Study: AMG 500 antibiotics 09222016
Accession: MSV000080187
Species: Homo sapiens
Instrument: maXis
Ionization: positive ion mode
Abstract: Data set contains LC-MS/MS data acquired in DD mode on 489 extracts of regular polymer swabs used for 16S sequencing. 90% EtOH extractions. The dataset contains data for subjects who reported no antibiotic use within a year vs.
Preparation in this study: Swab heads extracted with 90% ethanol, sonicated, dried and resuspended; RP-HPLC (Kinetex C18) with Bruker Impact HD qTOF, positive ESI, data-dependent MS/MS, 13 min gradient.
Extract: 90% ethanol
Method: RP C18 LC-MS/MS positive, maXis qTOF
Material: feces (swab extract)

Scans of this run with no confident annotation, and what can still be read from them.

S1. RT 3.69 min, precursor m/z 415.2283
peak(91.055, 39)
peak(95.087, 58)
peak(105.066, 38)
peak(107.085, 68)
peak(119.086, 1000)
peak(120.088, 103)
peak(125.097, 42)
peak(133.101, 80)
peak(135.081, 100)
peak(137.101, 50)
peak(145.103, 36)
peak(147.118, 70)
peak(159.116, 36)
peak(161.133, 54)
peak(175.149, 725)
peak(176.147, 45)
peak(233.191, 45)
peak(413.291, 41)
Fragments with one fitting formula: 161.133 C12H17+, 135.081 C9H11O+, 133.101 C10H13+, 119.086 C9H11+, 107.085 C8H11+.

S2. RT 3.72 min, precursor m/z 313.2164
peak(79.054, 39)
peak(93.070, 43) = C7H9+
peak(121.065, 1000) = C8H9O+
peak(121.101, 40)
peak(133.099, 53)
peak(135.083, 72)
peak(135.116, 104) = C10H15+
peak(137.061, 44)
peak(145.102, 57) = C11H13+
peak(147.080, 199) = C10H11O+
peak(161.094, 61)
peak(173.109, 40)
peak(177.128, 79) = C12H17O+
peak(179.145, 47)
peak(277.214, 54)
peak(295.206, 156) = C21H27O+ (H2O lost)
peak(311.201, 69)
peak(313.218, 391) = C21H29O2+ precursor
Ion C21H29O2+, likely [M+H]+ of C21H28O2; structure open.
Structure candidates for C21H28O2 [M+H]+, most likely first: Delta(1)-progesterone, CC(=O)C1CCC2C3CCC4=CC(=O)C=CC4(C)C3CCC12C: 48%; CCCC12CCC3C(CCC4=CC(=O)C=CC43C)C1CCC2=O: 5%; 18-hydroxypregna-1,4,20-trien-3-one, C=CC1CCC2C3CCC4=CC(=O)C=CC4(C)C3CCC12CO: 5%; other: 42%

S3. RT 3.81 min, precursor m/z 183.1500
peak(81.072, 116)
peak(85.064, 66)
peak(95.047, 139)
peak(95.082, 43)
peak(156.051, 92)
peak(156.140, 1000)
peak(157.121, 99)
Ion formula C10H19N2O+; adduct and structure open. This scan alone may not settle the call.

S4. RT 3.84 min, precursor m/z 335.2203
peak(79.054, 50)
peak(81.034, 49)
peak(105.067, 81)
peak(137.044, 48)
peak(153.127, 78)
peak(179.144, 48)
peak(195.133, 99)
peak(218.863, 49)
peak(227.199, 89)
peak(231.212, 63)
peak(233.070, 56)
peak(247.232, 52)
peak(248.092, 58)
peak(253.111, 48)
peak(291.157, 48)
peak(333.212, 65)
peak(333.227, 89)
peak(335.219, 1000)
Fragments with one fitting formula: 81.034 C5H5O+, 79.054 C6H7+.

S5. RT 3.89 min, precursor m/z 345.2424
peak(79.054, 50) = C6H7+
peak(81.070, 52) = C6H9+
peak(93.070, 26) = C7H9+
peak(95.085, 29) = C7H11+
peak(97.064, 323) = C6H9O+
peak(109.065, 341) = C7H9O+
peak(121.065, 69) = C8H9O+
peak(121.101, 32) = C9H13+
peak(123.079, 37) = C8H11O+
peak(133.098, 37)
peak(253.197, 41)
peak(269.189, 27) = C19H25O+ (C3H8O2 lost)
peak(271.208, 96)
peak(299.237, 88) = C21H31O+ (CH2O2 lost)
peak(309.221, 28) = C22H29O+ (2 H2O lost)
peak(327.236, 47)
peak(343.224, 88)
peak(345.242, 1000) = C22H33O3+ precursor
Tentatively 3-oxo-23,24-bisnor-4-cholenoate, CC(C(=O)O)C1CCC2C3CCC4=CC(=O)CCC4(C)C3CCC12C (C22H32O3, [M+H]+). Likely class: Steroids and steroid derivatives.
Structure candidates for C22H32O3 [M+H]+, most likely first: 3-oxo-23,24-bisnor-4-cholenoate, CC(C(=O)O)C1CCC2C3CCC4=CC(=O)CCC4(C)C3CCC12C: 54%; CC(O)(C=O)C1CCC2C3CCC4=CC(=O)CCC4(C)C3CCC21C: 6%; Testosterone propionate, CCC(=O)OC1CCC2C3CC=C4CC(=O)CCC4(C)C3CCC12C: 4%; other: 36%

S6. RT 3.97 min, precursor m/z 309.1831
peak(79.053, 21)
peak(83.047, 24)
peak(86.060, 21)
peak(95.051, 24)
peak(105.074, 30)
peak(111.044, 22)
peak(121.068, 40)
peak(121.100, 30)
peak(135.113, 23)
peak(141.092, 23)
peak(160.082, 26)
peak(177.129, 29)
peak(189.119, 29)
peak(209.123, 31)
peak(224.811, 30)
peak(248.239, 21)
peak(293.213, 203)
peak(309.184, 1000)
Tentative composition C19H26NaO2+.

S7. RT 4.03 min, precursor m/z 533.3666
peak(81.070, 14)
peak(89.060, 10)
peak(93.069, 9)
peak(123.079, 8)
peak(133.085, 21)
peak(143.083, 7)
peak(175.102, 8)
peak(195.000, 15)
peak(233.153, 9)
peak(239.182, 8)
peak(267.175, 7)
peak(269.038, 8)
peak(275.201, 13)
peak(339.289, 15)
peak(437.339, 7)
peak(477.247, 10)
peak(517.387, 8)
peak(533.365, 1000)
Tentative composition C26H54NaO9+. This ion alone may not settle the call.

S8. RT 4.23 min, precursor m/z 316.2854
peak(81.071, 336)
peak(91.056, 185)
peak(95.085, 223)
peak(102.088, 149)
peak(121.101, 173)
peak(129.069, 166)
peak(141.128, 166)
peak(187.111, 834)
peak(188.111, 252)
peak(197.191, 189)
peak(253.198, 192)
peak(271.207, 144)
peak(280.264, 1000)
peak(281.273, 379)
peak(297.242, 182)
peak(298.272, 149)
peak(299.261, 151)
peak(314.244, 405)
Ion formula C18H38NO3+; adduct and structure open.
